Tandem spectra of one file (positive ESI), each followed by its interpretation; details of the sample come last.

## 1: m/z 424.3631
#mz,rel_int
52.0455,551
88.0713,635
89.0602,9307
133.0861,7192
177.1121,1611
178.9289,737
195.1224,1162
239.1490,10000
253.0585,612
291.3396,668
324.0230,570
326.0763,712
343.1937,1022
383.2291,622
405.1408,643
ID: [M+NH4]+ of C22H46O6; probably Laureth-5, CCCCCCCCCCCCOCCOCCOCCOCCOCCO or a near isomer. Class: Organooxygen compounds. (p = 0.75). RT 15.8 min.
Assigned peaks: 239.1490 C10H23O6+; 195.1224 C8H19O5+
Structure candidates for C22H46O6 [M+NH4]+, most likely first: Laureth-5, CCCCCCCCCCCCOCCOCCOCCOCCOCCO: 47%; CCCCCCCCCCC(C)OCCOCCOCCOCCOCCO: 17%; CCCCCCCCCC(CC)OCCOCCOCCOCCOCCO: 9%; CCCCCCCC(CCCC)OCCOCCOCCOCCOCCO: 4%; something else: 23%

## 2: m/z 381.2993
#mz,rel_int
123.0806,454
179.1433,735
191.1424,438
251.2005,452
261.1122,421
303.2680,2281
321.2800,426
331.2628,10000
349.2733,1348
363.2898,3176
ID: C23H41O4+; most likely C23H40O4 as [M+H]+. No structure assigned. RT 15.3 min.

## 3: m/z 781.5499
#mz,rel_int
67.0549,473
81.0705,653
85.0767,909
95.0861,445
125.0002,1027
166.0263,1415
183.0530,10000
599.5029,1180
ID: By mass alone: 85.0767 C4H9N2+, 81.0705 C6H9+. RT 15.4 min.

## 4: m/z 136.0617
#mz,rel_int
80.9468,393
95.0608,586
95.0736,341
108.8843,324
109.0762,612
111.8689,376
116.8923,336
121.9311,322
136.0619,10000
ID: Best ion formula, uncertain: C5H6N5+. RT 16.0 min.

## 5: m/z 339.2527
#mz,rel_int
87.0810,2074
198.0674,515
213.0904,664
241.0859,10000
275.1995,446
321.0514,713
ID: Best ion formula, uncertain: C20H35O4+. Some main peaks are unassigned, so the spectrum may be mixed. RT 15.3 min.

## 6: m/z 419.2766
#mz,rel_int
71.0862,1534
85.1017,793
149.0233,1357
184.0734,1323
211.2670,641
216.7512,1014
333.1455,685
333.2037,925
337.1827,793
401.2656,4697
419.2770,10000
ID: By mass alone: 149.0233 C8H5O3+, 85.1017 C6H13+, 71.0862 C5H11+. Commonly read as 149.0233 (phthalate), though other structures fit. RT 16.1 min.

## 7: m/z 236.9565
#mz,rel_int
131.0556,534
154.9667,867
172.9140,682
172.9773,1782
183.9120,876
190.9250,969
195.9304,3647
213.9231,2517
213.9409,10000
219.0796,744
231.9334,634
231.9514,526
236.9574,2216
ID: Likely inorganic or metal-containing ion. (p = 0.80). RT 15.5 min.

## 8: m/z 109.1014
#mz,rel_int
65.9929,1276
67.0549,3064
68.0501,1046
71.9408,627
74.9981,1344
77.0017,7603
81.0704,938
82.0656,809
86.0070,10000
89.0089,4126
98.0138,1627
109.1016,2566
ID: The ion is C8H13+. May be an in-source fragment. Some main peaks are unassigned, so the spectrum may be mixed. RT 16.1 min.

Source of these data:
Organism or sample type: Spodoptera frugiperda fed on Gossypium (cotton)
MS platform: Q Exactive
Preparation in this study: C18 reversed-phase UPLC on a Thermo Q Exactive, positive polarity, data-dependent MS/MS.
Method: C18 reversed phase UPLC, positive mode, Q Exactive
Material: larval midgut content
Dataset: Massive Cotton pos gutcontent faeces
